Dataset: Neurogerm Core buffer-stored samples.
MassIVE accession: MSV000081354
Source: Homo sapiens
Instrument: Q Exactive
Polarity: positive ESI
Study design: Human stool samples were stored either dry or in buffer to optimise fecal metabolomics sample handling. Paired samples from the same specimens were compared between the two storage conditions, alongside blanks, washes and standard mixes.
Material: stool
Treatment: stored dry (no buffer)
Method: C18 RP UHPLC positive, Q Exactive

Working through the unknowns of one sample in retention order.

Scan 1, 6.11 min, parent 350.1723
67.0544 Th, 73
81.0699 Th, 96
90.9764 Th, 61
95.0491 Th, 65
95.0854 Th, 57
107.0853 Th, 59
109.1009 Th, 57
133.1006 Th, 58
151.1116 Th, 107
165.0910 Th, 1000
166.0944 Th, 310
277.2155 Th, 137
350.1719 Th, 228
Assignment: Likely formula C20H25NO3 ([M+Na]+, ion C20H25NNaO3+). Class: Benzodioxoles. This ion alone may not settle the call.
Peak assignments: 67.0544: C5H7+; 81.0699: C6H9+; 95.0491: C6H7O+; 95.0854: C7H11+; 107.0853: C8H11+; 109.1009: C8H13+; 133.1006: C10H13+; 151.1116: C10H15O+ (loss of C10H10NNaO2); 165.0910: C10H13O2+ (loss of C10H12NNaO); 350.1719: C20H25NNaO3+ (precursor)

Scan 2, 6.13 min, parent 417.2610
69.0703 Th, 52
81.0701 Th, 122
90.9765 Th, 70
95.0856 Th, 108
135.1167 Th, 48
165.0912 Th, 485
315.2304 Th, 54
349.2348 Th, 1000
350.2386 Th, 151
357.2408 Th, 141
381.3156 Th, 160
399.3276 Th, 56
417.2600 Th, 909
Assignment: Likely formula C23H38O5 ([M+Na]+, ion C23H38NaO5+).
Peak assignments: 69.0703: C5H9+; 81.0701: C6H9+; 95.0856: C7H11+; 135.1167: C10H15+; 165.0912: C10H13O2+; 349.2348: C19H34NaO4+ (loss of C4H4O); 357.2408: C21H34NaO3+ (loss of C2H4O2); 417.2600: C23H38NaO5+ (precursor)

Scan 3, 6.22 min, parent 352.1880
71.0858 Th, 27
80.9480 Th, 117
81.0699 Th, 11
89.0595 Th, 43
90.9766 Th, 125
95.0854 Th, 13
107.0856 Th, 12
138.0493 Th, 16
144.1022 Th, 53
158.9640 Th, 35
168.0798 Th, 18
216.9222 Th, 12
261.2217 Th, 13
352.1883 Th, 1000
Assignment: The ion is C20H27NNaO3+. This ion alone may not settle the call.

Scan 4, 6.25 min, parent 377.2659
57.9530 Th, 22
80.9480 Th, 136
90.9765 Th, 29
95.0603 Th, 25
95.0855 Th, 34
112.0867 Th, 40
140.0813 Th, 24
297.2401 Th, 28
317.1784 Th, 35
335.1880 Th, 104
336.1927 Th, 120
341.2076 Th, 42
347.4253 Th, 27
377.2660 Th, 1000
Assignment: The ion is C21H38NaO4+. This ion alone may not settle the call.

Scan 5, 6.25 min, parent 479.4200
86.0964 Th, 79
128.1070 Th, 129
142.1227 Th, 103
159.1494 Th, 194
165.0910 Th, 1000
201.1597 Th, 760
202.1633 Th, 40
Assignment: Best ion formula, uncertain: C29H55N2O3+.
Peak assignments: 86.0964: C5H12N+; 128.1070: C7H14NO+; 142.1227: C8H16NO+; 159.1494: C8H19N2O+; 165.0910: C10H13O2+; 201.1597: C10H21N2O2+

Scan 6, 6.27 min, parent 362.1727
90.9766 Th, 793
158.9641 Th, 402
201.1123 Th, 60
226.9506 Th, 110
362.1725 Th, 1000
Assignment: The ion is C21H25NNaO3+. This ion alone may not settle the call. Some main peaks are unassigned, so the spectrum may be mixed.

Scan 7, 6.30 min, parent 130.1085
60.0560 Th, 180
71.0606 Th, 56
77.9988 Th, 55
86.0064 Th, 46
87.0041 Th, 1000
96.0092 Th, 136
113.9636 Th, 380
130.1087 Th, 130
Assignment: Likely formula C4H11N5 ([M+H]+, ion C4H12N5+). Some main peaks are unassigned, so the spectrum may be mixed.

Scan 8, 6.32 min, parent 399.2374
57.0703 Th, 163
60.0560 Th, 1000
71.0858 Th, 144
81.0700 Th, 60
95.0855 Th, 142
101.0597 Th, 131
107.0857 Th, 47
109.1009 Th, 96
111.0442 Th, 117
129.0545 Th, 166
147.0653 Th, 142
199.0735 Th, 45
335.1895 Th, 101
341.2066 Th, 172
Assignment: Low-mass fragments fit 129.0545 C6H9O3+, 111.0442 C6H7O2+, 109.1009 C8H13+, 101.0597 C5H9O2+, 95.0855 C7H11+, 81.0700 C6H9+, 71.0858 C5H11+, 57.0703 C4H9+. No formula scored well. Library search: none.

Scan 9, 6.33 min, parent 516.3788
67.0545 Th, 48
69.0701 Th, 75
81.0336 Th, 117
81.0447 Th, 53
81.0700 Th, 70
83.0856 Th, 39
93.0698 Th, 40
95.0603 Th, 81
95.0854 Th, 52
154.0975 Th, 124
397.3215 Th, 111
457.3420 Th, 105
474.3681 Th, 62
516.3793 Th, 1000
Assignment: Best ion formula, uncertain: C30H50N3O4+.
Peak assignments: 67.0545: C5H7+; 69.0701: C5H9+; 81.0336: C5H5O+; 81.0447: C4H5N2+; 81.0700: C6H9+; 83.0856: C6H11+; 93.0698: C7H9+; 95.0603: C5H7N2+; 95.0854: C7H11+; 154.0975: C7H12N3O+; 397.3215: C26H41N2O+ (loss of C4H9NO3); 457.3420: C28H45N2O3+ (loss of C2H5NO); 474.3681: C28H48N3O3+ (loss of C2H2O); 516.3793: C30H50N3O4+ (precursor)

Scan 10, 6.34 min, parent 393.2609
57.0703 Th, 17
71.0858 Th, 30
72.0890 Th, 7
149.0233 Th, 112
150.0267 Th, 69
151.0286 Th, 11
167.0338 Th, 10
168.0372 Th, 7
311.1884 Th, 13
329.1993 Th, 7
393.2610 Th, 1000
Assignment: The ion is C21H38NaO5+. This ion alone may not settle the call.

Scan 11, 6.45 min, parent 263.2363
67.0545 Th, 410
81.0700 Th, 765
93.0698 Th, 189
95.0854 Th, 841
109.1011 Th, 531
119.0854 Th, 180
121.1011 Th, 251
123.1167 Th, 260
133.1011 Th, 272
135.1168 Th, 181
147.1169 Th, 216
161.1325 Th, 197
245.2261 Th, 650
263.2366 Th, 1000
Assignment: The ion is C18H31O+. Class: Fatty Acyls.
Peak assignments: 67.0545: C5H7+ (loss of C13H24O); 81.0700: C6H9+ (loss of C12H22O); 93.0698: C7H9+ (loss of C11H22O); 95.0854: C7H11+ (loss of C11H20O); 109.1011: C8H13+ (loss of C10H18O); 119.0854: C9H11+ (loss of C9H20O); 121.1011: C9H13+ (loss of C9H18O); 123.1167: C9H15+ (loss of C9H16O); 133.1011: C10H13+ (loss of C8H18O); 135.1168: C10H15+ (loss of C8H16O); 147.1169: C11H15+ (loss of C7H16O); 161.1325: C12H17+ (loss of C6H14O); 245.2261: C18H29+ (loss of H2O); 263.2366: C18H31O+ (precursor)

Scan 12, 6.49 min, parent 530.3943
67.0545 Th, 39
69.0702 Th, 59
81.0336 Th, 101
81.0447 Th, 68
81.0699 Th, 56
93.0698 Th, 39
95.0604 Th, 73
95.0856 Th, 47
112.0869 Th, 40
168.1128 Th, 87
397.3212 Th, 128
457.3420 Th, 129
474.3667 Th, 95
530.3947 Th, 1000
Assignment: Best ion formula, uncertain: C31H52N3O4+.
Peak assignments: 67.0545: C5H7+; 69.0702: C5H9+; 81.0336: C5H5O+; 81.0447: C4H5N2+; 81.0699: C6H9+; 93.0698: C7H9+; 95.0604: C5H7N2+; 95.0856: C7H11+; 112.0869: C5H10N3+; 168.1128: C8H14N3O+; 397.3212: C26H41N2O+ (loss of C5H11NO3); 457.3420: C28H45N2O3+ (loss of C3H7NO); 474.3667: C28H48N3O3+ (loss of C3H4O); 530.3947: C31H52N3O4+ (precursor)

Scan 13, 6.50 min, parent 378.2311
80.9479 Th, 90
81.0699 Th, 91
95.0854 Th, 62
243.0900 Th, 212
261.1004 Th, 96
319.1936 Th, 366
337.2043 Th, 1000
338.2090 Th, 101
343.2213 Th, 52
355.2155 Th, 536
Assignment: Low-mass fragments fit 95.0854 C7H11+, 81.0699 C6H9+. No formula scored well. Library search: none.

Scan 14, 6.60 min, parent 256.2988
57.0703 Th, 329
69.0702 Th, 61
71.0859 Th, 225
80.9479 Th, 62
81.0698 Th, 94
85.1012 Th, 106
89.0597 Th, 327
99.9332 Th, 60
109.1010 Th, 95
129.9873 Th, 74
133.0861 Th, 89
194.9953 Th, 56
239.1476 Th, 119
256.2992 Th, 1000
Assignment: The ion is C17H38N+.

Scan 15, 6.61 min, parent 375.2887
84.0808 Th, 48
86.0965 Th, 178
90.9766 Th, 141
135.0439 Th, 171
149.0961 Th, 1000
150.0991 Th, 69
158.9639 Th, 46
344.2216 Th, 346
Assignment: Low-mass fragments fit 149.0961 C10H13O+, 86.0965 C5H12N+. No formula scored well. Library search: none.

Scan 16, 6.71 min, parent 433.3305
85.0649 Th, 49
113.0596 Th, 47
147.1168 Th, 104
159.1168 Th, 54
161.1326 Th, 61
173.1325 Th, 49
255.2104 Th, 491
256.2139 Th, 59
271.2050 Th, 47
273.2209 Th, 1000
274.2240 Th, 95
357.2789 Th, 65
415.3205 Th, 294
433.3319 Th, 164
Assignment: [M+H]+ of C27H44O4; a weak lead is Barbourgenin, CC1C2C(CC3C4CCC5CC(O)CCC5(C)C4CCC32C)OC12CCC(CO)CO2 or something close to it.
Peak assignments: 85.0649: C5H9O+; 113.0596: C6H9O2+; 147.1168: C11H15+; 159.1168: C12H15+; 161.1326: C12H17+; 173.1325: C13H17+; 255.2104: C19H27+ (loss of C8H18O4); 271.2050: C19H27O+ (loss of C8H18O3); 273.2209: C19H29O+ (loss of C8H16O3); 357.2789: C24H37O2+ (loss of C3H8O2); 415.3205: C27H43O3+ (loss of H2O); 433.3319: C27H45O4+ (precursor)

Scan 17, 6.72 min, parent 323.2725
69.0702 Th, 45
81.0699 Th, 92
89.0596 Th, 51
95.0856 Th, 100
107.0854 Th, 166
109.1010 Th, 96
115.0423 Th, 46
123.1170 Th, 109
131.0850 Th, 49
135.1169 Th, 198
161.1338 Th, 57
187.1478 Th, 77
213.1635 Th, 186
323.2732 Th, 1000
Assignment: Best ion formula, uncertain: C24H35+.
Peak assignments: 69.0702: C5H9+; 81.0699: C6H9+; 95.0856: C7H11+; 107.0854: C8H11+; 109.1010: C8H13+; 123.1170: C9H15+; 131.0850: C10H11+ (loss of C14H24); 135.1169: C10H15+ (loss of C14H20); 187.1478: C14H19+ (loss of C10H16); 213.1635: C16H21+ (loss of C8H14); 323.2732: C24H35+ (precursor)

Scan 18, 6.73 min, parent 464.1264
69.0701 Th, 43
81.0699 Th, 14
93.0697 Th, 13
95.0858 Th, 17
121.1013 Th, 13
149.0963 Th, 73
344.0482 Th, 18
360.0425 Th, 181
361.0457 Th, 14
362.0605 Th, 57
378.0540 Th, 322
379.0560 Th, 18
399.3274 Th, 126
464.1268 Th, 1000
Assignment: [M+H]+ of C23H23ClFNO6; a weak lead is COc1cc2c(cc1Cc1c(O)ccc(Cl)c1F)c(=O)c(C(=O)O)cn2C(CO)C(C)C or something close to it. Class: Quinolines and derivatives.
Ranked candidates for C23H23ClFNO6 [M+H]+: COc1cc2c(cc1Cc1ccc(O)c(Cl)c1F)c(=O)c(C(=O)O)cn2C(CO)C(C)C 0.30; COc1cc2c(cc1C(O)c1cccc(Cl)c1F)c(=O)c(C(=O)O)cn2C(CO)C(C)C 0.13; COc1cc(Cc2cccc(Cl)c2F)c2c(c1)N(C(CO)C(C)C)C(=O)C(C(=O)O)C2=O 0.08; COc1cc2c(cc1Cc1cccc(Cl)c1F)C(=O)C(C(=O)O)=C[N+]2([O-])C(CO)C(C)C 0.05; COc1cc2c(cc1Cc1c(O)ccc(Cl)c1F)c(=O)c(C(=O)O)cn2C(CO)C(C)C 0.03; not listed 0.41
Peak assignments: 69.0701: C5H9+; 81.0699: C6H9+; 93.0697: C7H9+; 95.0858: C7H11+; 121.1013: C9H13+; 360.0425: C18H12ClFNO4+ (loss of C5H12O2); 362.0605: C18H14ClFNO4+ (loss of C5H10O2); 378.0540: C18H14ClFNO5+ (loss of C5H10O); 464.1268: C23H24ClFNO6+ (precursor)

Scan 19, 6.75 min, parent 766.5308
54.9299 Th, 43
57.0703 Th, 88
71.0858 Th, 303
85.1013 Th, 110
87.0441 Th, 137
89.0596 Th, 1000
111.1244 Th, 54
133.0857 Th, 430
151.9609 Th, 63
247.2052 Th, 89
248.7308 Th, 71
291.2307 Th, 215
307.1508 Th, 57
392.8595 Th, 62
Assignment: [M+NH4]+ of C39H72O13; a weak lead is CCCCCCCCCc1ccc(OCCOCCOCCOCCOCCOCCOCCOCCOCCOCCOCCOCCO)cc1 or something close to it. Class: Phenol ethers.
Ranked candidates for C39H72O13 [M+NH4]+: CCCCCCCCCc1ccc(OCCOCCOCCOCCOCCOCCOCCOCCOCCOCCOCCOCCO)cc1 0.34; CCCCCCC(C)(C)c1ccc(OCCOCCOCCOCCOCCOCCOCCOCCOCCOCCOCCOCCO)cc1 0.10; CCC(C)CCC(CC)c1ccc(OCCOCCOCCOCCOCCOCCOCCOCCOCCOCCOCCOCCO)cc1 0.06; CCCCC(CCCC)c1ccc(OCCOCCOCCOCCOCCOCCOCCOCCOCCOCCOCCOCCO)cc1 0.03; not listed 0.47
Peak assignments: 57.0703: C4H9+; 71.0858: C5H11+; 85.1013: C6H13+; 87.0441: C4H7O2+; 89.0596: C4H9O2+; 133.0857: C6H13O3+; 247.2052: C17H27O+; 291.2307: C19H31O2+

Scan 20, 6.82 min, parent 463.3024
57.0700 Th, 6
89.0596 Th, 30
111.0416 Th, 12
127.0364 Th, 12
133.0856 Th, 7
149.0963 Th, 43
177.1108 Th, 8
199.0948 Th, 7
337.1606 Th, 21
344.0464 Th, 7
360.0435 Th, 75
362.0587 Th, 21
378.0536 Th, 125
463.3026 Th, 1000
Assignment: The ion is C25H44NaO6+. This ion alone may not settle the call.

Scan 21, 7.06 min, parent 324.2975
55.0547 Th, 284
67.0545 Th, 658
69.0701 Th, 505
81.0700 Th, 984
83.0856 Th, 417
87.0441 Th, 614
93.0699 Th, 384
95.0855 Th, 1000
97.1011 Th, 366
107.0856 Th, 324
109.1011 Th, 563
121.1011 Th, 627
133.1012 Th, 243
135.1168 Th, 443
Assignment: Best ion formula, uncertain: C21H39O2+. The selected precursor is its M+1 isotope peak.

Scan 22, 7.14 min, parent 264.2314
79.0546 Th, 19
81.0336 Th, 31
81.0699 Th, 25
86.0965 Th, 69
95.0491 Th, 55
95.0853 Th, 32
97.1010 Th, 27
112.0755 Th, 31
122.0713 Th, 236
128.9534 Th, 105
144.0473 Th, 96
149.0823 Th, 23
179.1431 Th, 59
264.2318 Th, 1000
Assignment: Low-mass fragments fit 97.1010 C7H13+, 95.0853 C7H11+, 95.0491 C6H7O+, 86.0965 C5H12N+, 81.0699 C6H9+, 81.0336 C5H5O+, 79.0546 C6H7+. No formula scored well. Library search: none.

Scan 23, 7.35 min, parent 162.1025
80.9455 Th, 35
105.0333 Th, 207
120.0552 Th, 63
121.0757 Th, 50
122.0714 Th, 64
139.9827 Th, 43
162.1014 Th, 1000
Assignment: Best ion formula, uncertain: C9H12N3+.

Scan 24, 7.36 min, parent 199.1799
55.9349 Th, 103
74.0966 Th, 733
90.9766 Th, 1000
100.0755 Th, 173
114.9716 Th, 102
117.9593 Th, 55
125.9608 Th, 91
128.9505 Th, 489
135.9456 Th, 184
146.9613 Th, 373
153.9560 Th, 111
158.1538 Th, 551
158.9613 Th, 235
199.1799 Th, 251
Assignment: Best ion formula, uncertain: C11H23N2O+. Some main peaks are unassigned, so the spectrum may be mixed.

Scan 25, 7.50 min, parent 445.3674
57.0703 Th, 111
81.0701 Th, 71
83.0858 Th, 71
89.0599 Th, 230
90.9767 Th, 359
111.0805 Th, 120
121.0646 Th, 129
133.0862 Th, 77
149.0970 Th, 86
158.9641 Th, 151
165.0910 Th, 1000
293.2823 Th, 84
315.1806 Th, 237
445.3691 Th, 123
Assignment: Best ion formula, uncertain: C29H49O3+.
Peak assignments: 57.0703: C4H9+; 81.0701: C6H9+; 83.0858: C6H11+; 111.0805: C7H11O+; 121.0646: C8H9O+; 149.0970: C10H13O+; 165.0910: C10H13O2+; 445.3691: C29H49O3+ (precursor)

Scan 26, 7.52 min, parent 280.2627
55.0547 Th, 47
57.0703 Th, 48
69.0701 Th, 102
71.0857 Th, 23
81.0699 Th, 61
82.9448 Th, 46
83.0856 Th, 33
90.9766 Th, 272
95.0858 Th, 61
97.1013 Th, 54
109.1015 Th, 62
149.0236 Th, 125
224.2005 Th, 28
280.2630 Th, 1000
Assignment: The ion is C18H34NO+. A better scan would help confirm this.
Peak assignments: 55.0547: C4H7+; 57.0703: C4H9+; 69.0701: C5H9+; 71.0857: C5H11+; 81.0699: C6H9+ (loss of C12H25NO); 83.0856: C6H11+ (loss of C12H23NO); 95.0858: C7H11+ (loss of C11H23NO); 97.1013: C7H13+ (loss of C11H21NO); 109.1015: C8H13+ (loss of C10H21NO); 224.2005: C14H26NO+ (loss of C4H8); 280.2630: C18H34NO+ (precursor)

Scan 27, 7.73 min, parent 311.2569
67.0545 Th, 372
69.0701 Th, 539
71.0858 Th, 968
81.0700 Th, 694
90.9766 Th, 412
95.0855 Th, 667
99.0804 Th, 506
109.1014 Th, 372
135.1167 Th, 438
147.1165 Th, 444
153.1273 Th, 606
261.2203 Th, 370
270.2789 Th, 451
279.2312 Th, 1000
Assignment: A weak lead: FA 18:2;O methyl ester, C19H34O3, [M+H]+.
Peak assignments: 67.0545: C5H7+; 69.0701: C5H9+; 71.0858: C5H11+; 81.0700: C6H9+; 95.0855: C7H11+; 99.0804: C6H11O+; 109.1014: C8H13+; 135.1167: C10H15+ (loss of C9H20O3); 147.1165: C11H15+ (loss of C8H20O3); 153.1273: C10H17O+ (loss of C9H18O2); 261.2203: C18H29O+ (loss of CH6O2); 279.2312: C18H31O2+ (loss of CH4O)

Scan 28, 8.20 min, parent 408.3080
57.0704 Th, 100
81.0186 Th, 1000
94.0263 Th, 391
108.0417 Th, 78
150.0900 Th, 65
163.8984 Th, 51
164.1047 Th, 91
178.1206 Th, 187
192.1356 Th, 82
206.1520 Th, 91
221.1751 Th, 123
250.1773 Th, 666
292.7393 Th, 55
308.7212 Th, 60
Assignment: Low-mass fragments fit 57.0704 C4H9+. Tentative formulas, best first: C22H43NNaO4+ (score 0.08, explains 80%). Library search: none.

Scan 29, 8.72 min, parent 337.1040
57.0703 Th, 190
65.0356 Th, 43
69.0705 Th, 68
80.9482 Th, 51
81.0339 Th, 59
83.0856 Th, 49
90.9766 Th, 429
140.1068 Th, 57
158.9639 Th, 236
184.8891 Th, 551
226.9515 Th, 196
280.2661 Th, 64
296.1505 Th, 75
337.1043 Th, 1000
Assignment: Low-mass fragments fit 83.0856 C6H11+, 81.0339 C5H5O+, 69.0705 C5H9+, 57.0703 C4H9+. No formula scored well. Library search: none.
